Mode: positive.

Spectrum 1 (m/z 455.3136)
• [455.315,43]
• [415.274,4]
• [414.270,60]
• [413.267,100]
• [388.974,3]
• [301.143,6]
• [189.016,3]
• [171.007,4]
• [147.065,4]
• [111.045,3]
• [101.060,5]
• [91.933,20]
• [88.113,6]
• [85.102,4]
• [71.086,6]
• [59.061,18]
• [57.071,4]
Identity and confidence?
Best ion formula, uncertain: C27H44NaO4+. (p = 0.58). RT = 9.1 min.
Peak formulas, by exact mass: 455.315: precursor | 413.267: C24H38NaO4+ (loss of C3H6) | 301.143: C16H22NaO4+ | 147.065: C6H11O4+ | 101.060: C5H9O2+ | 71.086: C5H11+ | 57.071: C4H9+
Ranked candidates for C27H44O4 [M+Na]+: 1-O-hexadecyl 2-O-propan-2-yl benzene-1,2-dicarboxylate, CCCCCCCCCCCCCCCCOC(=O)c1ccccc1C(=O)OC(C)C: 29% | other: 71%

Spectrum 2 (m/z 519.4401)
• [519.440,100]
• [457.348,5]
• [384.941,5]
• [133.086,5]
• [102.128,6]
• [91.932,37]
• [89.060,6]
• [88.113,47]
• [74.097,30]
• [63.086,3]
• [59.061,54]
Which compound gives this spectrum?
Ion formula C31H60NaO4+; adduct and structure open. This ion alone may not settle the call. Much of the strong signal is not assigned to this ion. RT = 8.7 min

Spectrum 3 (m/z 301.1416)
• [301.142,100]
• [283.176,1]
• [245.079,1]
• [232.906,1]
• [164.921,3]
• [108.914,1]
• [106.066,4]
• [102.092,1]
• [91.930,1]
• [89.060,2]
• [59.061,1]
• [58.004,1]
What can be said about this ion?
Neutral losses: C4H8 to 245.079. Fragments with one fitting formula: 106.066 C7H8N+, 89.060 C4H9O2+, 59.061 C2H7N2+. RT = 8.9 min

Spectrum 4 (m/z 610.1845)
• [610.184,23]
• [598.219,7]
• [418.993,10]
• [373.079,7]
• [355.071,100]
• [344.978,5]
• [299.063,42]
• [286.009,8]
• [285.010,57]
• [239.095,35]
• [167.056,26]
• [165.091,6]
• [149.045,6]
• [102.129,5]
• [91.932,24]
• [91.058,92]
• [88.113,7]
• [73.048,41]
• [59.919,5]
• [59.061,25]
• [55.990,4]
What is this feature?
Likely siloxane background ion. (p = 0.95). RT = 9.1 min

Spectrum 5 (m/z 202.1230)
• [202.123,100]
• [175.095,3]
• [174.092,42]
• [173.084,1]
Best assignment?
Tentatively 6-ethoxy-2,4-dimethylquinoline, CCOc1ccc2nc(C)cc(C)c2c1 (C13H15NO, [M+H]+). (p = 0.67). RT = 9.0 min.
Peak formulas, by exact mass: 202.123: precursor | 174.092: C11H12NO+ (loss of C2H4)
Ranked candidates for C13H15NO [M+H]+: 6-ethoxy-2,4-dimethylquinoline, CCOc1ccc2nc(C)cc(C)c2c1: 67% | other: 33%

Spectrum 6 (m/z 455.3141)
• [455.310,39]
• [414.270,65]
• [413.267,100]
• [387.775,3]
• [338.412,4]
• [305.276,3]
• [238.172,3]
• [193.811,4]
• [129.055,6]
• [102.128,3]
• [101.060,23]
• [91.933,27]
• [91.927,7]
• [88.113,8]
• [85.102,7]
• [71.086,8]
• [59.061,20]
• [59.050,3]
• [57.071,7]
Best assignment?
Best ion formula, uncertain: C27H44NaO4+. (p = 0.58). RT = 8.8 min.
Peak formulas, by exact mass: 413.267: C24H38NaO4+ (loss of C3H6) | 129.055: C6H9O3+ | 101.060: C5H9O2+ | 85.102: C6H13+ | 71.086: C5H11+ | 57.071: C4H9+
Ranked candidates for C27H44O4 [M+Na]+: 1-O-hexadecyl 2-O-propan-2-yl benzene-1,2-dicarboxylate, CCCCCCCCCCCCCCCCOC(=O)c1ccccc1C(=O)OC(C)C: 29% | other: 71%

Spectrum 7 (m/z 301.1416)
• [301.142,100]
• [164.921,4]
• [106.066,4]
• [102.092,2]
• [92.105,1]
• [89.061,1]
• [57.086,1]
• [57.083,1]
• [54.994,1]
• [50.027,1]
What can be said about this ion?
Fragments with one fitting formula: 106.066 C7H8N+, 89.061 C4H9O2+. RT = 8.8 min

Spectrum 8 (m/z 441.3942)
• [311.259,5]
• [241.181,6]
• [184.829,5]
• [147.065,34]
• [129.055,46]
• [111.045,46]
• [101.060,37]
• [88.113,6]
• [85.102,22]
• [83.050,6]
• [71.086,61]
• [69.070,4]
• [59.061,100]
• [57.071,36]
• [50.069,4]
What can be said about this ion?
Likely formula C27H52O4 ([M+H]+, ion C27H53O4+). Likely class: Fatty Acyls. (p = 0.90). RT = 9.1 min.
Peak formulas, by exact mass: 311.259: C19H35O3+ | 241.181: C14H25O3+ | 147.065: C6H11O4+ | 129.055: C6H9O3+ | 111.045: C6H7O2+ | 101.060: C5H9O2+ | 85.102: C6H13+ | 83.050: C5H7O+ | 71.086: C5H11+ | 57.071: C4H9+
Ranked candidates for C27H52O4 [M+H]+: CCCCCCCCCCCCCOC(=O)CCCCC(=O)OCCCCCCCC (in silico): 14% | other: 86%

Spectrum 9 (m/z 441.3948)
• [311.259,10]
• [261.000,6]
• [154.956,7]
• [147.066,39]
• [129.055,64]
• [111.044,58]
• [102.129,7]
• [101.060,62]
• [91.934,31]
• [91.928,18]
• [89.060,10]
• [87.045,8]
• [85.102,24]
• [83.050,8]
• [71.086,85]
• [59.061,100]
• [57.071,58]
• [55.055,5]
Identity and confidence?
Likely formula C27H52O4 ([M+H]+, ion C27H53O4+). Likely class: Fatty Acyls. (p = 0.89). RT = 8.7 min.
Peak formulas, by exact mass: 311.259: C19H35O3+ | 147.066: C6H11O4+ | 129.055: C6H9O3+ | 111.044: C6H7O2+ | 101.060: C5H9O2+ | 87.045: C4H7O2+ | 85.102: C6H13+ | 83.050: C5H7O+ | 71.086: C5H11+ | 57.071: C4H9+ | 55.055: C4H7+
Ranked candidates for C27H52O4 [M+H]+: CCCCCCCCCCCCCOC(=O)CCCCC(=O)OCCCCCCCC (in silico): 14% | other: 86%

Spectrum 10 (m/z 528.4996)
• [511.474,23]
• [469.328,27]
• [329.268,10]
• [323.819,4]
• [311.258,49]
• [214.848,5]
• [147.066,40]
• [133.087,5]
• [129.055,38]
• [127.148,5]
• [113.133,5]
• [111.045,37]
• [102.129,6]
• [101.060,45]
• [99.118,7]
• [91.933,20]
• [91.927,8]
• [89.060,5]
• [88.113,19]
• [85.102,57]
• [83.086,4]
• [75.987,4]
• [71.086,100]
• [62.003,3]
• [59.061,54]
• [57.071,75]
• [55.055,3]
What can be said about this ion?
Likely formula C32H62O4 ([M+NH4]+, ion C32H66NO4+). Likely class: Fatty Acyls. (p = 0.89). RT = 9.1 min.
Peak formulas, by exact mass: 511.474: C32H63O4+ (loss of NH3) | 329.268: C19H37O4+ | 147.066: C6H11O4+ | 129.055: C6H9O3+ | 127.148: C9H19+ | 113.133: C8H17+ | 111.045: C6H7O2+ | 101.060: C5H9O2+ | 99.118: C7H15+ | 85.102: C6H13+ | 83.086: C6H11+ | 71.086: C5H11+ | 57.071: C4H9+
Ranked candidates for C32H62O4 [M+NH4]+: bis(11-methyldodecyl) hexanedioate, CC(C)CCCCCCCCCCOC(=O)CCCCC(=O)OCCCCCCCCCCC(C)C: 16% | ditridecyl hexanedioate, CCCCCCCCCCCCCOC(=O)CCCCC(=O)OCCCCCCCCCCCCC: 12% | other: 72%

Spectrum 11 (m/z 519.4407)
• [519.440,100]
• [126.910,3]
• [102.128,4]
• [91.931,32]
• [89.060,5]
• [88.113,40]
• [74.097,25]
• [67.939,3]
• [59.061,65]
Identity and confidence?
Ion formula C31H60NaO4+; adduct and structure open. This ion alone may not settle the call. Much of the strong signal is not assigned to this ion. RT = 8.8 min

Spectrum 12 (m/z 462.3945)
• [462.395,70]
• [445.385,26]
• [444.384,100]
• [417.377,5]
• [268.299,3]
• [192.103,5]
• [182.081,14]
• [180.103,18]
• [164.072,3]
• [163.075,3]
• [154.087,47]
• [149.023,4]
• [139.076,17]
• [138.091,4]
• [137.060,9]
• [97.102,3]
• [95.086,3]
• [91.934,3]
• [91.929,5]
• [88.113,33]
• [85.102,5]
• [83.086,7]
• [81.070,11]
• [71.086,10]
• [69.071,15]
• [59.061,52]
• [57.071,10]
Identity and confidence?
Best ion formula, uncertain: C29H52NO3+. A better scan would help confirm this. (p = 0.90). RT = 9.1 min.
Peak formulas, by exact mass: 462.395: precursor | 444.384: C29H50NO2+ (loss of H2O) | 417.377: C28H49O2+ (loss of CH3NO) | 192.103: C11H14NO2+ | 182.081: C9H12NO3+ | 180.103: C10H14NO2+ | 154.087: C8H12NO2+ | 139.076: C8H11O2+ | 137.060: C8H9O2+ | 88.113: C5H14N+ | 85.102: C6H13+ | 83.086: C6H11+ | 81.070: C6H9+ | 71.086: C5H11+ | 69.071: C5H9+ | 57.071: C4H9+

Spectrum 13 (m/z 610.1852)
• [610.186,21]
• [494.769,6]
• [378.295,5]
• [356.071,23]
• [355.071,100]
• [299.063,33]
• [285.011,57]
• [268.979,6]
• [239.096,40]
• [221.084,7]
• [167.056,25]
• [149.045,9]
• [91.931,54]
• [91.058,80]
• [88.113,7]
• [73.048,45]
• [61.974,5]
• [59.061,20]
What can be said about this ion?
Likely siloxane background ion. (p = 0.95). RT = 8.8 min

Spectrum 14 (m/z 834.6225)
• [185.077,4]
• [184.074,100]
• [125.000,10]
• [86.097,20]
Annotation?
Tentatively the lipid PC 37:1;O2 (C45H88NO10P, [M+H]+). (p = 0.50). RT = 8.8 min.
Peak formulas, by exact mass: 184.074: C5H15NO4P+ | 125.000: C2H6O4P+ | 86.097: C5H12N+

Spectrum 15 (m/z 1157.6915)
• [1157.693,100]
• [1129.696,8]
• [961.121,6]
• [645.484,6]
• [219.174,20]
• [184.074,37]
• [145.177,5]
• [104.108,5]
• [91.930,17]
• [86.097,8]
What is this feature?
Neutral losses: CO to 1129.696. Fragments with one fitting formula: 104.108 C5H14NO+, 86.097 C5H12N+. RT = 8.8 min

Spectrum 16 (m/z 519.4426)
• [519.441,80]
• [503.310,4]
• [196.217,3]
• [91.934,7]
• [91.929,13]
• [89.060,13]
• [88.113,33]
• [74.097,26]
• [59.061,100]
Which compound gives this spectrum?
Ion formula C31H60NaO4+; adduct and structure open. This ion alone may not settle the call. Much of the strong signal is not assigned to this ion. RT = 9.2 min

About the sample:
Sample origin: Homo sapiens
Acquired on: Q-Exactive
Study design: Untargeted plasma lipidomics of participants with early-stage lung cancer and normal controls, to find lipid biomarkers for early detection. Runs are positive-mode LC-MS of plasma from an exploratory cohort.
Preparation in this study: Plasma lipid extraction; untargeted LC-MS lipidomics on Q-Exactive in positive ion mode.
Material: plasma
Clinical group: normal control
Method: positive mode LC-MS, Q-Exactive
Study: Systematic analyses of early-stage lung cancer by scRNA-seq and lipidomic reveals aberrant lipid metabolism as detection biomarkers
